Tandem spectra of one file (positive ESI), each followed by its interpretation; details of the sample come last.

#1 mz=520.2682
MZ=105.071|INT=90 MZ=119.049|INT=24 MZ=119.087|INT=109
MZ=133.065|INT=24 MZ=249.112|INT=110[C14H17O4+] MZ=369.172|INT=35
MZ=383.145|INT=38 MZ=383.181|INT=51 MZ=397.160|INT=25
MZ=503.240|INT=999[C31H35O6+ loss of NH3] MZ=520.269|INT=244[C31H38NO6+ precursor]
-> Ion formula probably C31H38NO6+. tR 100 s.

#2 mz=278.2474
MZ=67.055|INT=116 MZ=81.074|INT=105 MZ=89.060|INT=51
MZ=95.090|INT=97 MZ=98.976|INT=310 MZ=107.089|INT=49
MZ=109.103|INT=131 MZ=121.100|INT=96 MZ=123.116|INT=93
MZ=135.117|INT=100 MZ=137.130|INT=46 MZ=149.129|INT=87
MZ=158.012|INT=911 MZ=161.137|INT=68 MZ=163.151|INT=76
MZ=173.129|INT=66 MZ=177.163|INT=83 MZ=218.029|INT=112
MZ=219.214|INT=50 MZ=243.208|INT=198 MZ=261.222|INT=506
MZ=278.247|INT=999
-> Losses from the precursor: NH3 to 261.222. Small ions: 135.117 C10H15+, 67.055 C5H7+. No formula scored well. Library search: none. tR 101 s.

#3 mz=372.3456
MZ=88.115|INT=36 MZ=105.028|INT=16 MZ=111.118|INT=32[C8H15+]
MZ=233.151|INT=21 MZ=283.262|INT=756[C18H35O2+ loss of C4H11NO] MZ=312.137|INT=16
MZ=319.300|INT=24 MZ=327.181|INT=16 MZ=327.306|INT=21
MZ=337.195|INT=21 MZ=337.297|INT=33 MZ=355.110|INT=229
MZ=355.267|INT=51 MZ=372.346|INT=999[C22H46NO3+ precursor]
-> Tentatively 2-hexadecanoyloxyethyl-(2-hydroxyethyl)-dimethylazanium, CCCCCCCCCCCCCCCC(=O)OCC[N+](C)(C)CCO or a related isomer (C22H46NO3, [M]+). A better scan would help confirm this. tR 102 s.
Ranked candidates for C22H46NO3 [M]+: 2-hexadecanoyloxyethyl-(2-hydroxyethyl)-dimethylazanium, CCCCCCCCCCCCCCCC(=O)OCC[N+](C)(C)CCO: 67%; none of these: 33%

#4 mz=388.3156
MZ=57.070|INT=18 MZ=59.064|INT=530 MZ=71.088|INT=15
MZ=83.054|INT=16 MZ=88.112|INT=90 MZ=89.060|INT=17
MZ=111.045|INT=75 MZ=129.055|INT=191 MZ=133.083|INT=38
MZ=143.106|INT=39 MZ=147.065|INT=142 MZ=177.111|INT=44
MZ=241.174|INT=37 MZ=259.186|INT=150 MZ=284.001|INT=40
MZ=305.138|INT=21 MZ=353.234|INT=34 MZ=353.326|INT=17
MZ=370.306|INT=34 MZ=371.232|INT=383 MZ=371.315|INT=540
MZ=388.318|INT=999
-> Small ions: 111.045 C6H7O2+, 88.112 C5H14N+. No formula scored well. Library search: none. tR 102 s.

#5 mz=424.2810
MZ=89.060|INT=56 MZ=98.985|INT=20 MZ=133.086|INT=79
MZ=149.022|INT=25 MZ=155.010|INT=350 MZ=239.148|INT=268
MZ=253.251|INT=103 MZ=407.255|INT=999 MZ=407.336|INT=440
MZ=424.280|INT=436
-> Losses from the precursor: NH3 to 407.255. Small ions: 89.060 C4H9O2+. No formula scored well. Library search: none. tR 104 s.

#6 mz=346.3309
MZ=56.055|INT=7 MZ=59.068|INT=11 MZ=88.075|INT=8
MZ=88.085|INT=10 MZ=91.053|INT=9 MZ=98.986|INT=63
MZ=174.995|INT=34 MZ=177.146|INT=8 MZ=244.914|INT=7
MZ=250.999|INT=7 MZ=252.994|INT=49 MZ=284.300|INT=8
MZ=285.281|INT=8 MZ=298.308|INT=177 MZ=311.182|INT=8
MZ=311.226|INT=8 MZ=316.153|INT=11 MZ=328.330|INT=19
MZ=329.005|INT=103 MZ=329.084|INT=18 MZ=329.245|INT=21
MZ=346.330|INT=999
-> Ion formula probably C20H44NO3+. tR 109 s.

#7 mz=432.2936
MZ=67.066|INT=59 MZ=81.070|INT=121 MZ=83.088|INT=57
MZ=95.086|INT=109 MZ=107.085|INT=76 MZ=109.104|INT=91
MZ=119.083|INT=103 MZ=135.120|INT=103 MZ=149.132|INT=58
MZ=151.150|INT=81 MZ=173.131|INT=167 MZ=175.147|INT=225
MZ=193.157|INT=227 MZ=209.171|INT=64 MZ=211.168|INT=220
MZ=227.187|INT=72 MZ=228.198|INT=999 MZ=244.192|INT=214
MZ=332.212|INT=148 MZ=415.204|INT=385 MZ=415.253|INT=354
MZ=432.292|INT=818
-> Small ions: 149.132 C11H17+, 107.085 C8H11+, 95.086 C7H11+, 81.070 C6H9+. No formula scored well. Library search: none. tR 110 s.

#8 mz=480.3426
MZ=104.109|INT=36 MZ=124.999|INT=25 MZ=184.072|INT=35
MZ=240.099|INT=22 MZ=265.249|INT=31 MZ=308.295|INT=69[C20H38NO+]
MZ=339.288|INT=999[C21H39O3+] MZ=419.252|INT=90 MZ=462.297|INT=374
MZ=478.788|INT=31
-> Ion formula probably C24H51NO6P+. tR 110 s.

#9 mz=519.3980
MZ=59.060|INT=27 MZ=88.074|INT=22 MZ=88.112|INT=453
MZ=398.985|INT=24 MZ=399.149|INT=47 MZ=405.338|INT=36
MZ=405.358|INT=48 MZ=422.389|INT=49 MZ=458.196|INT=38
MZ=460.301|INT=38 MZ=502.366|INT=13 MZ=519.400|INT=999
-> Small ions: 88.112 C5H14N+, 59.060 C2H7N2+. Tentative formulas, best first: C27H55N2O7+ (59% of fragment height). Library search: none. tR 111 s.

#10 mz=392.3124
MZ=81.021|INT=13 MZ=136.071|INT=8 MZ=149.023|INT=34
MZ=150.024|INT=11 MZ=150.086|INT=12 MZ=164.104|INT=10
MZ=178.125|INT=10 MZ=192.135|INT=8 MZ=206.152|INT=12[C11H21NNaO+]
MZ=207.158|INT=22 MZ=221.172|INT=20 MZ=222.186|INT=6
MZ=236.165|INT=17 MZ=250.174|INT=16 MZ=262.176|INT=264[C14H25NNaO2+]
MZ=264.193|INT=12[C14H27NNaO2+] MZ=271.940|INT=6 MZ=276.193|INT=156[C15H27NNaO2+]
MZ=280.157|INT=7 MZ=290.202|INT=10 MZ=374.300|INT=63[C22H41NNaO2+ loss of H2O]
MZ=392.312|INT=999[C22H43NNaO3+ precursor]
-> Ion formula probably C22H43NNaO3+. Another ion of the same compound would help confirm this. tR 112 s.

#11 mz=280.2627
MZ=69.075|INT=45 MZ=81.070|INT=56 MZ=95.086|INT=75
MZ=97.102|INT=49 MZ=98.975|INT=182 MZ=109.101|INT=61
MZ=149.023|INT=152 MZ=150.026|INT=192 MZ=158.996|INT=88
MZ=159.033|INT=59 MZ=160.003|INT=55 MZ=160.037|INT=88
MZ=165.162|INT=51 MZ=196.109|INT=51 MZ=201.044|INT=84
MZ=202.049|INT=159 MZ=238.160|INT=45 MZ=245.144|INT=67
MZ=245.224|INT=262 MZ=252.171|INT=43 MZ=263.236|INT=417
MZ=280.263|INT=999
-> Ion formula C18H34NO+; adduct and structure open. tR 129 s.

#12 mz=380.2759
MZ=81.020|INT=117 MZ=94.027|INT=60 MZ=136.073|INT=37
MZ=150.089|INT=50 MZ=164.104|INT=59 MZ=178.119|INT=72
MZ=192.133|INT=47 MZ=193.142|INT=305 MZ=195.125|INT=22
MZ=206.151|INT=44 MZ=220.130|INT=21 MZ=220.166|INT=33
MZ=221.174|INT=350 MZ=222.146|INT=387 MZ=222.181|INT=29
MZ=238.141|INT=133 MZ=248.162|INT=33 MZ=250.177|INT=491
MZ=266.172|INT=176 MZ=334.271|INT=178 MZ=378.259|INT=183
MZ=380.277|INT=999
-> Losses from the precursor: CH2O2 to 334.271. Tentative formulas, best first: C17H38N3O6+ (96% of fragment height). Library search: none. tR 130 s.

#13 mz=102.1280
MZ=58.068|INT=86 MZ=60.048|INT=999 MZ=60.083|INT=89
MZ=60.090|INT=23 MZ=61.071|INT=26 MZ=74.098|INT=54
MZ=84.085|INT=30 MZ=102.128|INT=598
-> Ion formula probably C6H16N+. tR 132 s.

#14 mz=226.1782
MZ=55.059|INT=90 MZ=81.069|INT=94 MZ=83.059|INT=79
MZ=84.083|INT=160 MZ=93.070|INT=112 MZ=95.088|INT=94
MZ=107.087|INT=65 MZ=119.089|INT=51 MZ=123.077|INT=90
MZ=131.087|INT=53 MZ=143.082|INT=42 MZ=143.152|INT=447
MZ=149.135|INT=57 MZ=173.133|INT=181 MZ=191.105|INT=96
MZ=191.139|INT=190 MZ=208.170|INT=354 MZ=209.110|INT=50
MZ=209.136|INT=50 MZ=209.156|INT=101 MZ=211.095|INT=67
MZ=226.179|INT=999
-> Ion formula probably C13H24NO2+. The call may need more than this one scan. tR 132 s.

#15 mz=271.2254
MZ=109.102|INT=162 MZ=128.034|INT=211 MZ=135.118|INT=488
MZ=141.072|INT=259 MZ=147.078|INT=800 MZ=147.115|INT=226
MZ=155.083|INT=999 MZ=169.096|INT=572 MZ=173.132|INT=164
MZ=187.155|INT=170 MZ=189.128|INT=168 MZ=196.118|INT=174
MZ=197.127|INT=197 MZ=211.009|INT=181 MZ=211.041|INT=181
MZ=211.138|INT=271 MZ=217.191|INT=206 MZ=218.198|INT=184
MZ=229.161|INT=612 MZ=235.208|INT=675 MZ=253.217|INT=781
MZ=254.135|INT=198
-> Ion formula probably C16H31O3+. tR 133 s.

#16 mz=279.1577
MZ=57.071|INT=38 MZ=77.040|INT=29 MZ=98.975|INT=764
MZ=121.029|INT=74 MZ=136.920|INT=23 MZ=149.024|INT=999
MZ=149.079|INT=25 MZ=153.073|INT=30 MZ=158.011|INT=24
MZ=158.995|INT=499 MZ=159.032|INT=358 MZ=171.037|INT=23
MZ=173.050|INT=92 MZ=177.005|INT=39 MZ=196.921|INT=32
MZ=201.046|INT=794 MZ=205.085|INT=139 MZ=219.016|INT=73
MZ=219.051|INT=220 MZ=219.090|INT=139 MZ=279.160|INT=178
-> Likely calcium adduct ion: CaC10H27N2O4+. tR 133 s.

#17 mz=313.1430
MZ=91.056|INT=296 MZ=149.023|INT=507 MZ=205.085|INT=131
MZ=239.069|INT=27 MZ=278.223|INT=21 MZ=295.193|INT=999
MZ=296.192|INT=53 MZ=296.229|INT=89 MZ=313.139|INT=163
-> Ion formula C19H21O4+; adduct and structure open. A better scan would help confirm this. tR 133 s.

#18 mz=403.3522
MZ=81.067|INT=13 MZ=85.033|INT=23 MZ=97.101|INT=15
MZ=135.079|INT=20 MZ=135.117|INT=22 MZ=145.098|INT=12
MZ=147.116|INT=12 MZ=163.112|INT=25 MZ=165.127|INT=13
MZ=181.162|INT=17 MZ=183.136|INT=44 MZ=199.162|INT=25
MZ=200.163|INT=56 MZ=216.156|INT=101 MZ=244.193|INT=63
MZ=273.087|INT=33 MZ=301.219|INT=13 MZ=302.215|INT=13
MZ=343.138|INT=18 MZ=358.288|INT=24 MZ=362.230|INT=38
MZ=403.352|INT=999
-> Small ions: 163.112 C11H15O+, 147.116 C11H15+, 135.117 C10H15+, 97.101 C7H13+. No formula scored well. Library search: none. tR 133 s.

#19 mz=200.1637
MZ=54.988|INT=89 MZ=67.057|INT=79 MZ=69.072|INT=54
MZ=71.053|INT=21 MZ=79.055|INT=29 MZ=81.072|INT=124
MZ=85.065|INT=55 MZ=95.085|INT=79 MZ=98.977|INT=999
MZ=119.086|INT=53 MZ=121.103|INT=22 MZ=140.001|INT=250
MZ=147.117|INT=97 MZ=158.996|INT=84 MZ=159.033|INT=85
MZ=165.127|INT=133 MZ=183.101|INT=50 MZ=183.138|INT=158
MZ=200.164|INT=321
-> Ion formula probably C11H22NO2+. The call may need more than this one scan. Much of the strong signal is not assigned to this ion. tR 134 s.

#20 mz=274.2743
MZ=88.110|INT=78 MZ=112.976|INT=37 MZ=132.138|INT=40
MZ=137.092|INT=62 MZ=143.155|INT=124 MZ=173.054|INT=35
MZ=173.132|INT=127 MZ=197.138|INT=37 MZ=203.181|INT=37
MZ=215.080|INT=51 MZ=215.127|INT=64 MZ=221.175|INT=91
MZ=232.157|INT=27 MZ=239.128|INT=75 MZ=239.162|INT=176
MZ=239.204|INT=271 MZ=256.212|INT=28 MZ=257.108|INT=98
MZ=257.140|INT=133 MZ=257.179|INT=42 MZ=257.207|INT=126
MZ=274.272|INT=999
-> Ion formula probably C16H36NO2+. A better scan would help confirm this. tR 135 s.

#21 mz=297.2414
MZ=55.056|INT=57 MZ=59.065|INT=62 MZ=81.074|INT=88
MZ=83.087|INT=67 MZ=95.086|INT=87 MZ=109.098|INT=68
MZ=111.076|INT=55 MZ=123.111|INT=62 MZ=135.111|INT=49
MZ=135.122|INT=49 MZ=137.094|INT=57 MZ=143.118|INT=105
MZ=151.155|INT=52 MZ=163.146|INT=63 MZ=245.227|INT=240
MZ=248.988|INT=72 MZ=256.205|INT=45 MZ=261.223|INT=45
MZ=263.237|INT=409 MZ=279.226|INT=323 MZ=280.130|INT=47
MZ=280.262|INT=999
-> Likely formula C18H32O3 ([M+H]+, ion C18H33O3+). tR 135 s.

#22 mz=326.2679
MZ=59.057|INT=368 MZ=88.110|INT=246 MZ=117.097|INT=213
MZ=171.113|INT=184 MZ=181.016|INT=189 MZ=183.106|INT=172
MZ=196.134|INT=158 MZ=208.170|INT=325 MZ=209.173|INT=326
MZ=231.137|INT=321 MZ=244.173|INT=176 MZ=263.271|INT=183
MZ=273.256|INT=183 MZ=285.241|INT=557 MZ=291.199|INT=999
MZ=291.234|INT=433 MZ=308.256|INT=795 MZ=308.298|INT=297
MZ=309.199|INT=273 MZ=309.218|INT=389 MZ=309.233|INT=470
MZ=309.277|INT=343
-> Ion formula probably C19H36NO3+. tR 135 s.

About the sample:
Organism: Homo sapiens
Genotype: ACADM knockdown (shACADM4)
Strain: GSC 8-11
Material: cultured cells
Title: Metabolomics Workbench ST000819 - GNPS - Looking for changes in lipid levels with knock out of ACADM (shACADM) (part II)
